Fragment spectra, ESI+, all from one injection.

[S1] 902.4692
440.255  100; 229.157  83; 212.105  37; 902.470  35 [C42H64N9O13+ (precursor)]; 350.138  22; 441.257  20; 435.227  11; 674.320  9; 463.222  9; 230.160  9; 120.082  6 [C8H10N+]; 184.110  5; 332.127  5; 343.201  5
Result: [M+H]+ of C42H63N9O13; a weak lead is CCC(C)C(NC(=O)C1CCCN1C(=O)C(CC(N)=O)NC(=O)C1CCCN1C(=O)C(NC(=O)C(CC(=O)O)NC(=O)C(CO)NC(=O)C(N)Cc1ccccc1)C(C)CC)C(=O)O or something close to it. Likely class: Peptidomimetics. Elutes at 222 s.
Chance of each structure for C42H63N9O13 [M+H]+: CCC(C)C(NC(=O)C1CCCN1C(=O)C(CC(N)=O)NC(=O)C1CCCN1C(=O)C(NC(=O)C(CC(=O)O)NC(=O)C(CO)NC(=O)C(N)Cc1ccccc1)C(C)CC)C(=O)O 28%; none of these 72%

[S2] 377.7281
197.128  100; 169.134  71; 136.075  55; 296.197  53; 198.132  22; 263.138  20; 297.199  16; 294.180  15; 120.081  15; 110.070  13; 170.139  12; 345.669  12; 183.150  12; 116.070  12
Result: Fragments with one fitting formula: 116.070 C5H10NO2+. Elutes at 242 s.

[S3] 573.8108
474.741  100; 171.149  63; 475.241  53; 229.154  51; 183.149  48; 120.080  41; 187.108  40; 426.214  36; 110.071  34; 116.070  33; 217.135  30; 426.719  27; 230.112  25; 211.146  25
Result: Fragments with one fitting formula: 116.070 C5H10NO2+. Elutes at 249 s.

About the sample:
Source given for the study: environmental samples
Instrument: maXis
Preparation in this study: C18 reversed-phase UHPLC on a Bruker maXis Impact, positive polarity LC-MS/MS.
Material: bacterial isolate
Setting: cave
Dataset: Cave Bacteria Metabolic Profiling
Keywords: Cave Bacteria
MassIVE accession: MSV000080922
